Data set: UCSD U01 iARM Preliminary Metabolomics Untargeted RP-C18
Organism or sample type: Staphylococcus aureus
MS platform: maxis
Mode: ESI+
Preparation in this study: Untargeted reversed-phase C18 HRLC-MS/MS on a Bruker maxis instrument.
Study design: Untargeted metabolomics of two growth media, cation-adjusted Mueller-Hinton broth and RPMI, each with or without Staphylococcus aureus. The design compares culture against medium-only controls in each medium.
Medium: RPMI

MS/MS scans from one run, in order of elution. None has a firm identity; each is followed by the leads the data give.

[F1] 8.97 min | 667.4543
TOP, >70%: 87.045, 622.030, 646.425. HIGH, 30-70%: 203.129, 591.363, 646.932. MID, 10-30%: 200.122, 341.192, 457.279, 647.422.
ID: By mass alone: 87.045 C4H7O2+. No confident formula. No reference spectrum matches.

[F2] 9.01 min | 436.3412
TOP, >70%: 149.023 [C8H5O3+]. MID, 10-30%: 150.026, 151.028. LOW, <10%: 93.871, 107.968, 121.029 [C7H5O2+], 174.134, 184.891, 309.337, 433.339.
ID: Tentative composition C26H46NO4+.
Structure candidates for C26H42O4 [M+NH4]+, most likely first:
- Dinonyl phthalate, CCCCCCCCCOC(=O)c1ccccc1C(=O)OCCCCCCCCC: 0.14
- Octyl decyl phthalate, CCCCCCCCCCOC(=O)c1ccccc1C(=O)OCCCCCCCC: 0.08
- 1-O-heptyl 2-O-undecyl benzene-1,2-dicarboxylate, CCCCCCCCCCCOC(=O)c1ccccc1C(=O)OCCCCCCC: 0.06
- 2-octadecoxycarbonylbenzoic acid, CCCCCCCCCCCCCCCCCCOC(=O)c1ccccc1C(=O)O: 0.06
- none of these: 0.66

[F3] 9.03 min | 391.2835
TOP, >70%: 149.024 [C8H5O3+]. HIGH, 30-70%: 389.250. MID, 10-30%: 150.028, 153.017, 189.175, 247.094. LOW, <10%: 137.010, 217.106, 300.072, 389.186.
ID: C24H39O4+; most likely C24H38O4 as [M+H]+. No structure assigned. Class: Benzene and substituted derivatives.
Structure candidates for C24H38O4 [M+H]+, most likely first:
- CCCCCCC(C)OC(=O)c1ccccc1C(=O)OC(C)CCCCCC: 0.06
- 2-O-octan-3-yl 1-O-octyl benzene-1,2-dicarboxylate, CCCCCCCCOC(=O)c1ccccc1C(=O)OC(CC)CCCCC: 0.04
- none of these: 0.90

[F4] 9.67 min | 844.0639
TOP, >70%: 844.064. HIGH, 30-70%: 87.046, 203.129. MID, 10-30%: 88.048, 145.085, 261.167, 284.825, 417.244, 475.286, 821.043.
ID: By mass alone: 87.046 C4H7O2+. No confident formula. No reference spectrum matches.

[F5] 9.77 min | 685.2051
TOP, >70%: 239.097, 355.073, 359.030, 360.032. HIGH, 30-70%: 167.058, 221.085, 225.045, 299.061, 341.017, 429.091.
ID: Reads as siloxane background ion.
